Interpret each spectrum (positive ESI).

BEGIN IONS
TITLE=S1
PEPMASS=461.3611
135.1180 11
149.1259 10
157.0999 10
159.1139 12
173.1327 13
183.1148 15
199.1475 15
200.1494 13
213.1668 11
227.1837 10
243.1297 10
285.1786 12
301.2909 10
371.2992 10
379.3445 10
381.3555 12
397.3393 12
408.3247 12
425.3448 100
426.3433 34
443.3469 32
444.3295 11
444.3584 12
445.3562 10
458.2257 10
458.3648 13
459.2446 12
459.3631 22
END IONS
The ion is C29H49O4+. Eluted at 427 s.

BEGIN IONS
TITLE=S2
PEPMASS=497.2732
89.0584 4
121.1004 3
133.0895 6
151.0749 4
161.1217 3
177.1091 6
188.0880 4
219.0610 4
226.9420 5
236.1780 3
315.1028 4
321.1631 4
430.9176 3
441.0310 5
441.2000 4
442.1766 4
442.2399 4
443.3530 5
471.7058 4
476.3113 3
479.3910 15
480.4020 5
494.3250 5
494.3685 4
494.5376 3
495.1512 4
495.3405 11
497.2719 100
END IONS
The ion is C24H42NaO9+. Another ion of the same compound would help confirm this. Eluted at 410 s.

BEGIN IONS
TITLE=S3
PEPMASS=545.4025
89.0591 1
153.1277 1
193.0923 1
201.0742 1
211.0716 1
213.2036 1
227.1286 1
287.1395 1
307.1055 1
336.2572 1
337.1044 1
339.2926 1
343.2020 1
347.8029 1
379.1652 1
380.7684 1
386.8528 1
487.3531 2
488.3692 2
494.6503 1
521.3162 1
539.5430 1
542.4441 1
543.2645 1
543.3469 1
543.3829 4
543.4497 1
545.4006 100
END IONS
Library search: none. No confident formula. Small ions: 153.1277 C10H17O+, 89.0591 C4H9O2+. Eluted at 404 s.

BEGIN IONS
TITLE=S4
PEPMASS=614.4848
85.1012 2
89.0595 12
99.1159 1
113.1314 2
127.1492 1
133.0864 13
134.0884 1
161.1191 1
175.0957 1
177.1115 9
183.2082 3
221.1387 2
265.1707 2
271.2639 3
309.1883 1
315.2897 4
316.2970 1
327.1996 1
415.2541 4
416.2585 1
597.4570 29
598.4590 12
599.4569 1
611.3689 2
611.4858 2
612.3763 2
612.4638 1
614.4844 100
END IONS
[M+NH4]+ of C31H64O10; a weak lead is CCCCCCCCCCCCCOCCOCCOCCOCCOCCOCCOCCOCCOCCO or something close to it. Eluted at 404 s.
Candidates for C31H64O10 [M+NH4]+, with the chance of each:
CCCCCCCCCCCCCOCCOCCOCCOCCOCCOCCOCCOCCOCCO 0.37
CC(C)CCCCCCCCCCOCCOCCOCCOCCOCCOCCOCCOCCOCCO 0.06
CCCCCCCCCCC(C)COCCOCCOCCOCCOCCOCCOCCOCCOCCO 0.04
other 0.53
Peak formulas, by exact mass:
85.1012 = C6H13+
89.0595 = C4H9O2+
113.1314 = C8H17+
133.0864 = C6H13O3+
177.1115 = C8H17O4+
221.1387 = C10H21O5+
271.2639 = C17H35O2+
315.2897 = C19H39O3+
415.2541 = C18H39O10+
597.4570 = C31H65O10+ loss of NH3
614.4844 = C31H68NO10+ precursor

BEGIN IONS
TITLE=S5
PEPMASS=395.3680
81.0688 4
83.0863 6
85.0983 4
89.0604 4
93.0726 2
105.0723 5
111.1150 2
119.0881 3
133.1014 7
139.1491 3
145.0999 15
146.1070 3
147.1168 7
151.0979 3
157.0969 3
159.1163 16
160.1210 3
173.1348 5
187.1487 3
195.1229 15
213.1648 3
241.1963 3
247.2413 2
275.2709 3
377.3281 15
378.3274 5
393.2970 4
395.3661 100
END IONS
Tentative composition C29H47+. A better scan would help confirm this. Eluted at 416 s.

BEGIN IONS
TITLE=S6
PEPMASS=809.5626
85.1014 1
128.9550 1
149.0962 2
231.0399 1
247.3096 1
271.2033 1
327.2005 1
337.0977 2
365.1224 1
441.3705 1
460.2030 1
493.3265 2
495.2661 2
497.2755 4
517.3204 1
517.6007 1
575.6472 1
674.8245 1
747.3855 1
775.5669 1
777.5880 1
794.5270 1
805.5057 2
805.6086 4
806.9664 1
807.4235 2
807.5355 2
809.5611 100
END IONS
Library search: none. No confident formula. Small ions: 149.0962 C10H13O+, 85.1014 C6H13+. Eluted at 412 s.

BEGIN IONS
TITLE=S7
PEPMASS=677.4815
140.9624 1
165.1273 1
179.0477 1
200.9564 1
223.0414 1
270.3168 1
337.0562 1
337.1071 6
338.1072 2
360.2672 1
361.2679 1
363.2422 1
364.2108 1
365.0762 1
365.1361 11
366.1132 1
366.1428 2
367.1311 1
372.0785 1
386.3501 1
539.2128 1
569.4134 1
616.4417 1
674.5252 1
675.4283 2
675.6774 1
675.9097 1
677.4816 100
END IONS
Tentative composition C34H70NaO11+. Another ion of the same compound would help confirm this. Eluted at 417 s.

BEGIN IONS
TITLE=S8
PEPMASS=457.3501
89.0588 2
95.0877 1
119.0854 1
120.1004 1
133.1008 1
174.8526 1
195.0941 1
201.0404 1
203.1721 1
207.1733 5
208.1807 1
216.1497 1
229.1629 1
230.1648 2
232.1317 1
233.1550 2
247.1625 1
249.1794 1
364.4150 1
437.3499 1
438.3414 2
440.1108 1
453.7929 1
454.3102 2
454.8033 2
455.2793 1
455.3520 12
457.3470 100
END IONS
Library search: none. No confident formula. Small ions: 133.1008 C10H13+, 119.0854 C9H11+, 89.0588 C4H9O2+. Eluted at 405 s.

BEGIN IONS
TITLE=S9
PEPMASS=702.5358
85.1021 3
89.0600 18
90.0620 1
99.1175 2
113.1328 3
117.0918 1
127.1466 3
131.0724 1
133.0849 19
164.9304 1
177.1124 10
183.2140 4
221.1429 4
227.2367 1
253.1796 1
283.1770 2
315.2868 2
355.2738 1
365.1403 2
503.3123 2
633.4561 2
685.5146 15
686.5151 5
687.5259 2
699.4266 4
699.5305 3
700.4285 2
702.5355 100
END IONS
Tentative composition C35H76NO12+. A better scan would help confirm this. Eluted at 402 s.
Candidates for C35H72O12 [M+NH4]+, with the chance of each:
CCCCCCCCCCCCCOCCOCCOCCOCCOCCOCCOCCOCCOCCOCCOCCO 0.12
CC(C)CCCCCCCCCCOCCOCCOCCOCCOCCOCCOCCOCCOCCOCCOCCO 0.04
other 0.84
Peak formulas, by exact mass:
89.0600 = C4H9O2+
99.1175 = C7H15+
113.1328 = C8H17+
117.0918 = C6H13O2+
133.0849 = C6H13O3+
177.1124 = C8H17O4+
227.2367 = C15H31O+
253.1796 = C15H25O3+
702.5355 = C35H76NO12+ precursor

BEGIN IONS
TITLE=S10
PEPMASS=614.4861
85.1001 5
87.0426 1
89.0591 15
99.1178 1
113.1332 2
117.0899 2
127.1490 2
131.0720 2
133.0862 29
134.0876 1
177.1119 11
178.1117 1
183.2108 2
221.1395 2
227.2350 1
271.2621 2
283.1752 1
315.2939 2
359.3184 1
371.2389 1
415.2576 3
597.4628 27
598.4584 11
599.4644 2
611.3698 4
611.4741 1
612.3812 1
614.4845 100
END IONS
[M+NH4]+ of C31H64O10; a weak lead is CCCCCCCCCCCCCOCCOCCOCCOCCOCCOCCOCCOCCOCCO or something close to it. Likely class: Organooxygen compounds. Eluted at 403 s.
Candidates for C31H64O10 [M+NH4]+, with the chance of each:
CCCCCCCCCCCCCOCCOCCOCCOCCOCCOCCOCCOCCOCCO 0.37
CC(C)CCCCCCCCCCOCCOCCOCCOCCOCCOCCOCCOCCOCCO 0.06
CCCCCCCCCCC(C)COCCOCCOCCOCCOCCOCCOCCOCCOCCO 0.04
other 0.53
Peak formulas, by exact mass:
85.1001 = C6H13+
89.0591 = C4H9O2+
113.1332 = C8H17+
117.0899 = C6H13O2+
133.0862 = C6H13O3+
177.1119 = C8H17O4+
183.2108 = C13H27+
271.2621 = C17H35O2+
614.4845 = C31H68NO10+ precursor

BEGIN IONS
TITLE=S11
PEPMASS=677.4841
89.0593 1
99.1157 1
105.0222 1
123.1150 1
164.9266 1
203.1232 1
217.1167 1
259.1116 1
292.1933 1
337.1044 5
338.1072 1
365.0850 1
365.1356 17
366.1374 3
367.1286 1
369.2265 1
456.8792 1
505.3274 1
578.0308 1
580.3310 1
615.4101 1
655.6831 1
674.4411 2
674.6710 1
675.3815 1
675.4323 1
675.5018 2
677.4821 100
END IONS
Tentative composition C34H70NaO11+. Another ion of the same compound would help confirm this. Eluted at 418 s.

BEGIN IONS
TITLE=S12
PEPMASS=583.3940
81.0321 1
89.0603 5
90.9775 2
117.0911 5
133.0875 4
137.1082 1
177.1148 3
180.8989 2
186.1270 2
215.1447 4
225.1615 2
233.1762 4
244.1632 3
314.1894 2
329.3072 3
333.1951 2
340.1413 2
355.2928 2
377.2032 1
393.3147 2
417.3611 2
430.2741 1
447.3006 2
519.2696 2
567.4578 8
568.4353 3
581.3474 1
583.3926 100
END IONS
Tentative composition C34H56NaO6+. Another ion of the same compound would help confirm this. Eluted at 432 s.

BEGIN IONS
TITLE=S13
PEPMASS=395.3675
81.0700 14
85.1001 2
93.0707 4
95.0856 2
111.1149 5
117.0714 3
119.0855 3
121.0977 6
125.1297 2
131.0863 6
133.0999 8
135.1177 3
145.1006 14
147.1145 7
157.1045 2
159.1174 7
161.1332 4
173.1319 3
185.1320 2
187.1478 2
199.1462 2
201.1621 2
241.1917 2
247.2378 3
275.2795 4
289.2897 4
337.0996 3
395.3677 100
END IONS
Tentative composition C29H47+. Likely class: Steroids and steroid derivatives. Eluted at 423 s.
Candidates, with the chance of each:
Ikshusterol, CCC(CCC(C)C1CCC2C3C(O)C=C4CC(O)CCC4(C)C3CCC12C)C(C)C as [M+H-2H2O]+ 0.19
Stigmast-4-ene-3,6-diol, CCC(CCC(C)C1CCC2C3CC(O)C4=CC(O)CCC4(C)C3CCC12C)C(C)C as [M+H-2H2O]+ 0.04
CCC(CCC(C)C1CCC2C3C=CC4=CC=CCC4(C)C3CCC12C)C(C)C as [M+H]+ 0.04
other 0.73
Peak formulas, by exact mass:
81.0700 = C6H9+
85.1001 = C6H13+
93.0707 = C7H9+
95.0856 = C7H11+
119.0855 = C9H11+
131.0863 = C10H11+
145.1006 = C11H13+
159.1174 = C12H15+
161.1332 = C12H17+
173.1319 = C13H17+
185.1320 = C14H17+
187.1478 = C14H19+
289.2897 = C21H37+
395.3677 = C29H47+ precursor

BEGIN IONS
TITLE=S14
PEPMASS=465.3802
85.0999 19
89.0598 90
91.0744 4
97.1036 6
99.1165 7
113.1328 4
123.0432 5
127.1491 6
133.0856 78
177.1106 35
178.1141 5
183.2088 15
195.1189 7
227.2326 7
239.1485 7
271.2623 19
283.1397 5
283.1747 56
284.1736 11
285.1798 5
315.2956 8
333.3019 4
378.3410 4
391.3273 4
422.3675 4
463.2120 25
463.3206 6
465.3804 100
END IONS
Likely formula C25H52O7 ([M+H]+, ion C25H53O7+). Likely class: Organooxygen compounds. A better scan would help confirm this. Eluted at 407 s.
Candidates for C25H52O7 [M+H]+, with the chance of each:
CCCCCCCCCCCCCOCCOCCOCCOCCOCCOCCO 0.27
CC(C)CCCCCCCCCCOCCOCCOCCOCCOCCOCCO 0.04
other 0.69
Peak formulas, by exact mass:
91.0744 = C4H11O2+
99.1165 = C7H15+
113.1328 = C8H17+
123.0432 = C7H7O2+
239.1485 = C10H23O6+
271.2623 = C17H35O2+
283.1747 = C12H27O7+
465.3804 = C25H53O7+ precursor

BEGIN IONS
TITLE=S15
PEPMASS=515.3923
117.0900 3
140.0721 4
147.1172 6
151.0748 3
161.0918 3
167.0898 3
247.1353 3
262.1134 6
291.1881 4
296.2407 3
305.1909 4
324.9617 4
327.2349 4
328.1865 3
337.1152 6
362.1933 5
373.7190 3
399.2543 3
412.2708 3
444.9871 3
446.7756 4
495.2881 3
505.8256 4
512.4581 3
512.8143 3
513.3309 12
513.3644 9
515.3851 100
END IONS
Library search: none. No confident formula. Small ions: 161.0918 C6H13N2O3+, 147.1172 C11H15+. Eluted at 421 s.

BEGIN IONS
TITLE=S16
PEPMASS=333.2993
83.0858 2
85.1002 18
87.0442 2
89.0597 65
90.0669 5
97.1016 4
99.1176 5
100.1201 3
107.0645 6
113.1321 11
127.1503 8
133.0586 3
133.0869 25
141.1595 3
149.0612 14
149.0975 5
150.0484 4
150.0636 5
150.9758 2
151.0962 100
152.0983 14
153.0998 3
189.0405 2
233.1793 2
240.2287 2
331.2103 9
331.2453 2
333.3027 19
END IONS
Likely formula C19H40O4 ([M+H]+, ion C19H41O4+). Likely class: Organooxygen compounds. A better scan would help confirm this. Eluted at 403 s.
Candidates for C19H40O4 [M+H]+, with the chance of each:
2-[2-(2-tridecoxyethoxy)ethoxy]ethanol, CCCCCCCCCCCCCOCCOCCOCCO 0.41
2-[2-[2-(11-methyldodecoxy)ethoxy]ethoxy]ethanol, CC(C)CCCCCCCCCCOCCOCCOCCO 0.04
other 0.55
Peak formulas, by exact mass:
85.1002 = C6H13+
97.1016 = C7H13+
99.1176 = C7H15+
113.1321 = C8H17+
151.0962 = C6H15O4+
333.3027 = C19H41O4+ precursor

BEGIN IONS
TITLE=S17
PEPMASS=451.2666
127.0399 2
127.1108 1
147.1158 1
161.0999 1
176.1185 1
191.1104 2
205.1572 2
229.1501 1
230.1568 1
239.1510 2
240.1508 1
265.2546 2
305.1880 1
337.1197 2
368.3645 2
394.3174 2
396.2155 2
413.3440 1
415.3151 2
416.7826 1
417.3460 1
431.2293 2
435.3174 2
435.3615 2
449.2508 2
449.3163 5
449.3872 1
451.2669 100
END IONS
The ion is C23H40NaO7+. Another ion of the same compound would help confirm this. Eluted at 418 s.

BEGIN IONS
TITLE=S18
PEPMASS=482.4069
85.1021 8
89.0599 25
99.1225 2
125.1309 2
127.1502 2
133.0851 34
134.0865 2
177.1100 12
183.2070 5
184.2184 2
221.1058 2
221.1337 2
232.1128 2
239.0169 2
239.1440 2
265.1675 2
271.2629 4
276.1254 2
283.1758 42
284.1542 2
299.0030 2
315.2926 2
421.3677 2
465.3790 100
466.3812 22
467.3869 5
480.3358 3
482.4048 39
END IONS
Likely formula C25H52O7 ([M+NH4]+, ion C25H56NO7+). Likely class: Organooxygen compounds. Eluted at 408 s.
Candidates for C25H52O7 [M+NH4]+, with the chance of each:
CCCCCCCCCCCCCOCCOCCOCCOCCOCCOCCO 0.33
CC(C)CCCCCCCCCCOCCOCCOCCOCCOCCOCCO 0.15
other 0.52
Peak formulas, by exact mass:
283.1758 = C12H27O7+
465.3790 = C25H53O7+ loss of NH3
482.4048 = C25H56NO7+ precursor

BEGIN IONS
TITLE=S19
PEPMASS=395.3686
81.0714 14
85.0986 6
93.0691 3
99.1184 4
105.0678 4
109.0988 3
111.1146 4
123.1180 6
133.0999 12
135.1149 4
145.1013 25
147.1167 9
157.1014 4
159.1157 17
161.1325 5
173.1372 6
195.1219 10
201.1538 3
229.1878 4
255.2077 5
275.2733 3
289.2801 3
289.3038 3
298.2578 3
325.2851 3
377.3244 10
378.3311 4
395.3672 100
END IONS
Tentative composition C29H47+. A better scan would help confirm this. Eluted at 417 s.

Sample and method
Organism: Homo sapiens
Mass spectrometer: maXis
Preparation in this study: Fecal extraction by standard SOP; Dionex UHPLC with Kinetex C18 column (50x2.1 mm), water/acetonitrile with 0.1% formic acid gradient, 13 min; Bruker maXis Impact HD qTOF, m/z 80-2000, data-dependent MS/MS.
Run details: material: feces
Title: Danone fermentation study
Tags: fecal, fermentation, fermented foods
Repository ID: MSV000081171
